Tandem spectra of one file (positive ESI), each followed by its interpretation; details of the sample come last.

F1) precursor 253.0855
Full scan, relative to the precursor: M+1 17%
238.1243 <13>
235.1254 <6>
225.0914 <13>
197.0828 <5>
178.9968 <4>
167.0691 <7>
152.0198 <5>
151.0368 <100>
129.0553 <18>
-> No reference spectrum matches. No formula scored well. Precursor loses CO to 225.0914. Low-mass fragments fit 129.0553 C6H9O3+. Retention time: 73.9 min. CE 35.

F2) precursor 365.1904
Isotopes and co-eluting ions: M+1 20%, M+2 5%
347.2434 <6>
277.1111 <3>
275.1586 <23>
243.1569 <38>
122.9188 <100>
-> Reads as metal adduct ion. Estimated probability 0.56. Retention time: 74.0 min. CE 35.

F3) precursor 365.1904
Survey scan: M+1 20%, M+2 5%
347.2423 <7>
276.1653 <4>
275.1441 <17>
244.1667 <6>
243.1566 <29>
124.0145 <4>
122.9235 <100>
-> Reads as metal adduct ion. Estimated probability 0.56. Retention time: 74.0 min. CE 35.

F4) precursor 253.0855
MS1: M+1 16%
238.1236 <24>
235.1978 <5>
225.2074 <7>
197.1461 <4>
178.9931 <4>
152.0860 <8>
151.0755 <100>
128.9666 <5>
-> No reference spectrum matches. Candidate ion formulas, none certain: C16H13O3+ (score 0.11, explains 22%). Retention time: 74.0 min. CE 35.

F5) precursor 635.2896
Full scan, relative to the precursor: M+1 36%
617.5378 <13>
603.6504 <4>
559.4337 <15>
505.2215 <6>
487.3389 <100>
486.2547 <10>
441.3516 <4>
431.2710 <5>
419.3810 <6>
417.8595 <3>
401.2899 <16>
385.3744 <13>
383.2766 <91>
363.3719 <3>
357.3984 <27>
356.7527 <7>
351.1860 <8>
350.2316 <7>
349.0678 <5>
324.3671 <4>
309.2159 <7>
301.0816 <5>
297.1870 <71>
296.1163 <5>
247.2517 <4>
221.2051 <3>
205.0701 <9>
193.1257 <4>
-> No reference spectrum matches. Candidate ion formulas, none certain: C27H53KN2O8PS+ (score 0.17, explains 78%). Retention time: 74.1 min. CE 35.

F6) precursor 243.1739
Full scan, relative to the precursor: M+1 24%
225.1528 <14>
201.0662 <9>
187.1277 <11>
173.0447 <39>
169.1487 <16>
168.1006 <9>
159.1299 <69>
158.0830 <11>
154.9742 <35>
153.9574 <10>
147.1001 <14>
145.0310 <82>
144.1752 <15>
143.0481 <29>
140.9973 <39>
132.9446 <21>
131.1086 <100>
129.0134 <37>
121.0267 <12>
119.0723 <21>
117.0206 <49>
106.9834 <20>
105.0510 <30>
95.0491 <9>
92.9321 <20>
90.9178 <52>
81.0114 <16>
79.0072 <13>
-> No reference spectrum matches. No formula scored well. Low-mass fragments fit 95.0491 C6H7O+. Retention time: 74.1 min. CE 35.

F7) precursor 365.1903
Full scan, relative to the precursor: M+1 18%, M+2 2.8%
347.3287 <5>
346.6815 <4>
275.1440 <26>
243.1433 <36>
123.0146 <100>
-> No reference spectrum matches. No formula scored well. Retention time: 74.1 min. CE 35.

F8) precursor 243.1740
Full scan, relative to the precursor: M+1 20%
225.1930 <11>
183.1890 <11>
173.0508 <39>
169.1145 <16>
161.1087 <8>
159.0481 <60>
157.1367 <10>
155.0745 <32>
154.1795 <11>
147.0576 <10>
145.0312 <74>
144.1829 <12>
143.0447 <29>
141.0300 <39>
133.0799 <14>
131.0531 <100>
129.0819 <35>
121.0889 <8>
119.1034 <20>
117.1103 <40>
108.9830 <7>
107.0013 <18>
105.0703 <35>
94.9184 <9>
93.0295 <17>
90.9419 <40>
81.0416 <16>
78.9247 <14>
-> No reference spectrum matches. No formula scored well. Low-mass fragments fit 105.0703 C8H9+. Retention time: 74.2 min. CE 35.

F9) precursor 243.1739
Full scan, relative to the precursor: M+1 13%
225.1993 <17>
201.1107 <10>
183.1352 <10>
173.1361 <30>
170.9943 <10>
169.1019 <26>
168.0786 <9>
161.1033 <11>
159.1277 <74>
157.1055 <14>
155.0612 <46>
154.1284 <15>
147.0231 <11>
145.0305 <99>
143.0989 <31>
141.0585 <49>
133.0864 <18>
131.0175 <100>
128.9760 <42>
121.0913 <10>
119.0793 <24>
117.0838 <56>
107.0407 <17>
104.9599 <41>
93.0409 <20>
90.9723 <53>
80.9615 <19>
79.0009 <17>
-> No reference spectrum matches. No formula scored well. Low-mass fragments fit 169.1019 C13H13+. Retention time: 74.2 min. CE 35.

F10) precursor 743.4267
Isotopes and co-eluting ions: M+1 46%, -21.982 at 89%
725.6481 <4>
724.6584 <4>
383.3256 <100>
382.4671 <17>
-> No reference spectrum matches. No formula scored well. Retention time: 74.8 min. CE 35.

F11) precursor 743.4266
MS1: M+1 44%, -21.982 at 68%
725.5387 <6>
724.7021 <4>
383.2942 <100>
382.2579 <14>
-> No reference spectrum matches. No formula scored well. Retention time: 75.0 min. CE 35.

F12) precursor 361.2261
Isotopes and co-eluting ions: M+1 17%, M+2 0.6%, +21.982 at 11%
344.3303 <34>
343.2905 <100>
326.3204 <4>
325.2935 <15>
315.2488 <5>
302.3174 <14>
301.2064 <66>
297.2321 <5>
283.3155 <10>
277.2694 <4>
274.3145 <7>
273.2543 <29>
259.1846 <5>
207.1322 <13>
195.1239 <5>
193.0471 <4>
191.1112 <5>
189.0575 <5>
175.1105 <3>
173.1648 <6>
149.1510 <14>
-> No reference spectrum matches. No formula scored well. Precursor loses C2H4O2 to 301.2064. Low-mass fragments fit 173.1648 C9H21N2O+. Retention time: 75.1 min. CE 35.

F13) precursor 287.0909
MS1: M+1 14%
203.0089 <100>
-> Best ion formula, uncertain: C16H15O5+. This scan alone may not settle the call. Some main peaks are unassigned, so the spectrum may be mixed. Retention time: 75.1 min. CE 35.

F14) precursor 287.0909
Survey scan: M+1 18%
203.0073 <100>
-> Best ion formula, uncertain: C16H15O5+. This scan alone may not settle the call. Some main peaks are unassigned, so the spectrum may be mixed. Retention time: 75.1 min. CE 35.

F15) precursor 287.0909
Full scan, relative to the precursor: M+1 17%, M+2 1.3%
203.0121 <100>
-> Best ion formula, uncertain: C16H15O5+. This scan alone may not settle the call. Estimated probability 0.88. Retention time: 75.1 min. CE 35.
Candidates for C16H14O5 [M+H]+, with the chance of each: Oxypeucedanin, CC1(C)OC1COc1c2ccoc2cc2oc(=O)ccc12: 21%; Pabulenol, C=C(C)C(O)COc1c2ccoc2cc2oc(=O)ccc12: 3%; not listed: 76%

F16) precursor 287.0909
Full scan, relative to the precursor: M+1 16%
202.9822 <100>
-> Best ion formula, uncertain: C16H15O5+. This scan alone may not settle the call. Some main peaks are unassigned, so the spectrum may be mixed. Retention time: 75.2 min. CE 35.

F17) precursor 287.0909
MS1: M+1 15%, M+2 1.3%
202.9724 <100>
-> Best ion formula, uncertain: C16H15O5+. This scan alone may not settle the call. Some main peaks are unassigned, so the spectrum may be mixed. Retention time: 75.2 min. CE 35.

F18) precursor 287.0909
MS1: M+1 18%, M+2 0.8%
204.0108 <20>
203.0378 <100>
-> Best ion formula, uncertain: C16H15O5+. This scan alone may not settle the call. Some main peaks are unassigned, so the spectrum may be mixed. Retention time: 75.2 min. CE 35.

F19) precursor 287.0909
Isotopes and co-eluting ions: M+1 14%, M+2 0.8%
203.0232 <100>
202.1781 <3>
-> Best ion formula, uncertain: C16H15O5+. This scan alone may not settle the call. Some main peaks are unassigned, so the spectrum may be mixed. Retention time: 75.2 min. CE 35.

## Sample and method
Listed for the study as a whole: Petroselinum crispum, blank sample
MS platform: LTQ-FT (Thermo Fisher Scientific)
Sample metadata: treatment: cultivation shelf grown, 15N labeled; organism: Petroselinum crispum; cultivar: Paramount; tissue: root
Data set: LC-MS analysis of parsley
Accession: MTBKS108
